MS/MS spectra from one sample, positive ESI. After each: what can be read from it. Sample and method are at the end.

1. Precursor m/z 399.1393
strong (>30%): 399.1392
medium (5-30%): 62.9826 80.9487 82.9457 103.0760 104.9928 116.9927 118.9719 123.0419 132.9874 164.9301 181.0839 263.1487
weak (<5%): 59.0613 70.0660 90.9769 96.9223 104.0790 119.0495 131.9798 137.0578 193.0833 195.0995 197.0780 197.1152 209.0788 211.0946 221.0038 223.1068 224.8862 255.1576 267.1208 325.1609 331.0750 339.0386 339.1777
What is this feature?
Neutral losses: C6H8O6 to 223.1068. Fragments with one fitting formula: 103.0760 C5H11O2+, 70.0660 C4H8N+. Eluted at 0.8 min.

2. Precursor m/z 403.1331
strong (>30%): 403.1330 [C14H24N2NaO10+ (precursor)]
medium (5-30%): 129.0186 [C5H5O4+] 287.1222 [C10H20N2NaO6+ (loss of C4H4O4)] 345.1273
weak (<5%): 59.0613 [C2H7N2+] 70.0660 [C4H8N+] 111.0081 112.1002 139.0032 157.0135 [C6H5O5+] 185.0811 [C9H13O4+] 197.1261 200.0531 [C6H11NNaO5+] 211.1422 [C9H20N2NaO2+ (loss of C5H4O8)] 217.0340 [C6H10NaO7+ (loss of C8H14N2O3)] 243.1320 [C9H20N2NaO4+ (loss of C5H4O6)] 244.0799 [C8H15NNaO6+ (loss of C6H9NO4)] 257.1476 259.1540 [C11H24NaO5+ (loss of C3N2O5)] 299.1219 300.0255 301.1376 313.1377 344.0139 346.1311 359.1446 [C13H24N2NaO8+ (loss of CO2)]
What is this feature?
Best structure, with high confidence: EGTA, O=C(O)CN(CCOCCOCCN(CC(=O)O)CC(=O)O)CC(=O)O (C14H24N2O10, [M+Na]+). Estimated probability 0.91. Eluted at 0.7 min.
Structure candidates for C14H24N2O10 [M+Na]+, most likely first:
- EGTA, O=C(O)CN(CCOCCOCCN(CC(=O)O)CC(=O)O)CC(=O)O: 0.91
- something else: 0.09

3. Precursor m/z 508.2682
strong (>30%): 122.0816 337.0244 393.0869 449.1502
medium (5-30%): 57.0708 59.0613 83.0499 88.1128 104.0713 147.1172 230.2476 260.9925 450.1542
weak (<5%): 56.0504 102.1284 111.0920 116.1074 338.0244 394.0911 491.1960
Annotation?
Fragments with one fitting formula: 147.1172 C11H15+, 122.0816 C4H12NO3+, 104.0713 C4H10NO2+, 88.1128 C5H14N+, 83.0499 C5H7O+, 57.0708 C4H9+. Eluted at 1.0 min.

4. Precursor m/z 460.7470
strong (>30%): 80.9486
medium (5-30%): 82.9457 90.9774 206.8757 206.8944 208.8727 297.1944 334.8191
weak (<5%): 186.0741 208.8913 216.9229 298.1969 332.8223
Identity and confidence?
Reads as inorganic or metal-containing ion. Estimated probability 0.80. Eluted at 0.8 min.

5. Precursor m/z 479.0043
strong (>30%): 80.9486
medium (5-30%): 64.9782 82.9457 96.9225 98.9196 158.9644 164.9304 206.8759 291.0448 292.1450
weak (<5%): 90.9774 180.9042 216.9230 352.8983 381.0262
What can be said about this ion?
Reads as inorganic or metal-containing ion. Estimated probability 0.80. Eluted at 0.7 min.

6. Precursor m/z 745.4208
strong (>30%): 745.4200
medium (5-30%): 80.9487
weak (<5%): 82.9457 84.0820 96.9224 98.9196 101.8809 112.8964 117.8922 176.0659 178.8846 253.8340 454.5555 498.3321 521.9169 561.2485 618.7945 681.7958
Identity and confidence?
Best ion formula, uncertain: C32H66NaO17+. Another ion of the same compound would help confirm this. Eluted at 0.8 min.

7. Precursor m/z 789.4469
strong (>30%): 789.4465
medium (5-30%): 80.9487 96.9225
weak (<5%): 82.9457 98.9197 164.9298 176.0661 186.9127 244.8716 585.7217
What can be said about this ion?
Best ion formula, uncertain: C34H70NaO18+. Another ion of the same compound would help confirm this. Eluted at 0.8 min.

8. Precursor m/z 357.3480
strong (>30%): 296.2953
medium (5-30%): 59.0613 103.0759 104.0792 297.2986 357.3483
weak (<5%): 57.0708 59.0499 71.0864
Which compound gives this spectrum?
Ion C21H45N2O2+, likely [M+H]+ of C21H44N2O2; structure open. Eluted at 1.8 min.

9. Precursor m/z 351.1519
strong (>30%): 59.0613 [C2H7N2+] 160.0607 [C6H10NO4+ (loss of C6H13N3O4)]
medium (5-30%): 132.0659 [C5H10NO3+] 293.0984
weak (<5%): 114.0554
Best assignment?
Best ion formula, uncertain: C12H23N4O8+. Estimated probability 0.53. Eluted at 0.7 min.
Structure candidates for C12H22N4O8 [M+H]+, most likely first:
- NCC(N)OC(=O)CN(CCN(CC(=O)O)CC(=O)O)CC(=O)O: 0.28
- something else: 0.72

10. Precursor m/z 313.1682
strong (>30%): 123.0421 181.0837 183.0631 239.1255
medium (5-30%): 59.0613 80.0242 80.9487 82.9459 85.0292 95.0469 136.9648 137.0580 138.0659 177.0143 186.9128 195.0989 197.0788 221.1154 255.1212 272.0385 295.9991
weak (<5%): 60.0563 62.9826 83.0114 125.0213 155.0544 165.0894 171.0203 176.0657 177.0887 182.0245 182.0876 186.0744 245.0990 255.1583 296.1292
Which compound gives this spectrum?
Fragments with one fitting formula: 85.0292 C4H5O2+, 59.0613 C2H7N2+. Eluted at 0.8 min.

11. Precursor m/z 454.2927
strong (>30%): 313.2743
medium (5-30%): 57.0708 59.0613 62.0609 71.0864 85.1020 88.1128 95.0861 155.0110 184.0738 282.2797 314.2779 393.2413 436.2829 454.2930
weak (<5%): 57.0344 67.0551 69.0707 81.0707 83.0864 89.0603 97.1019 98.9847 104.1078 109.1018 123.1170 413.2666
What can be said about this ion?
Ion formula C21H45NO7P+; adduct and structure open. Eluted at 1.8 min.

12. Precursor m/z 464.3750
strong (>30%): 74.0972 [C4H12N+]
medium (5-30%): 59.0612 88.1127 [C5H14N+] 102.1281 [C6H16N+]
weak (<5%): 73.0769 146.9447 171.1387 [C10H19O2+] 453.9850
What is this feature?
Best ion formula, uncertain: C28H50NO4+. This scan alone may not settle the call. Estimated probability 0.82. Eluted at 0.2 min.

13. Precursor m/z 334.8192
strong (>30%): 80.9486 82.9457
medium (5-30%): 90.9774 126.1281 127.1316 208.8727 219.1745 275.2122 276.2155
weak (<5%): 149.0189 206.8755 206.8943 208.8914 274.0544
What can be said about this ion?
Reads as inorganic or metal-containing ion. Estimated probability 0.80. Eluted at 0.8 min.

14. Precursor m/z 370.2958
strong (>30%): 71.0864 [C5H11+] 89.0604 121.0652 [C8H9O+] 165.0913 [C10H13O2+] 227.1281
medium (5-30%): 57.0708 [C4H9+] 85.1019 [C6H13+] 93.0706 [C7H9+] 133.0863 139.0757 [C8H11O2+] 228.1315
weak (<5%): 91.0547 95.0498 122.0685 147.0806 166.0949 209.1176 353.2690
What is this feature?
Ion C21H40NO4+, likely [M+NH4]+ of C21H36O4; structure open. Estimated probability 0.97. Eluted at 1.6 min.
Structure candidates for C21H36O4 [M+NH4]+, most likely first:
- CCCCCCC(C)(C)c1ccc(OCCOCCOCCO)cc1: 0.29
- something else: 0.71

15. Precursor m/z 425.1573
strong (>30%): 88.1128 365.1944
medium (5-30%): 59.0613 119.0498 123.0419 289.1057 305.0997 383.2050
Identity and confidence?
Fragments with one fitting formula: 88.1128 C5H14N+, 59.0613 C2H7N2+. Eluted at 0.8 min.

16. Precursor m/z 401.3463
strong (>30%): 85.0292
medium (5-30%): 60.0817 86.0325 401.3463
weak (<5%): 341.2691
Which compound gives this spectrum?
Best ion formula, uncertain: C23H46NO4+. The selected precursor is its M+1 isotope peak. Estimated probability 0.76. Eluted at 1.6 min.

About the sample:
Source: Homo sapiens
Study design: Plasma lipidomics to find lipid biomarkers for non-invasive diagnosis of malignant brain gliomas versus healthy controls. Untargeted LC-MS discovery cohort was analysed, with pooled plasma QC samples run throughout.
Extract: chloroform/methanol (2:1)
Method: positive mode (ESI+)
Material: plasma
Study: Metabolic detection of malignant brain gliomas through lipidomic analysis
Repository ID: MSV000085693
